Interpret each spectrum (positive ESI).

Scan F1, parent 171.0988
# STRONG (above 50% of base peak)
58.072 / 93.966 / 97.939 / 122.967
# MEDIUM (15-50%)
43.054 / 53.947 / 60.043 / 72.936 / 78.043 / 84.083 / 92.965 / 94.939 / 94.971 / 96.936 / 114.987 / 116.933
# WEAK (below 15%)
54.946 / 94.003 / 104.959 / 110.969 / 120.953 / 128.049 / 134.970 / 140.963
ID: Fragments with one fitting formula: 43.054 C3H7+.

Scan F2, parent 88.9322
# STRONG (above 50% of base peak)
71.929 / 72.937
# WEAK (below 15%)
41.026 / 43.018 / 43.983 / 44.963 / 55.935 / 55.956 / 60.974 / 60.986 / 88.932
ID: Likely inorganic or metal-containing ion. (p = 0.80).

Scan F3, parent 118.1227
# STRONG (above 50% of base peak)
44.050 [C2H6N+ (loss of C4H10O)] / 58.066 [C3H8N+ (loss of C3H8O)] / 59.073
# MEDIUM (15-50%)
45.034 [C2H5O+ (loss of C4H11N)] / 57.034 [C3H5O+ (loss of C3H11N)] / 71.930 / 72.081 [C4H10N+ (loss of C2H6O)] / 72.937 / 100.112 [C6H14N+ (loss of H2O)]
# WEAK (below 15%)
42.034 / 44.013 / 46.065 [C2H8N+ (loss of C4H8O)] / 46.987 / 53.939 / 55.055 / 55.934 / 59.931 / 60.986 / 62.024 / 67.940 / 68.943 / 70.065 / 73.938 / 74.097 [C4H12N+ (loss of C2H4O)] / 76.933 / 85.937 / 87.925 / 89.939 / 90.904 / 91.055 / 118.122 [C6H16NO+ (precursor)]
ID: Likely N,N-Diethylethanolamine, CCN(CC)CCO (C6H15NO, [M+H]+). (p = 0.78).
Candidates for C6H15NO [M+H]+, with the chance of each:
- 0.78 N,N-Diethylethanolamine, CCN(CC)CCO
- 0.22 something else

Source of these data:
Organism: Homo sapiens
MS platform: 6545 Q-TOF LC/MS
Dataset: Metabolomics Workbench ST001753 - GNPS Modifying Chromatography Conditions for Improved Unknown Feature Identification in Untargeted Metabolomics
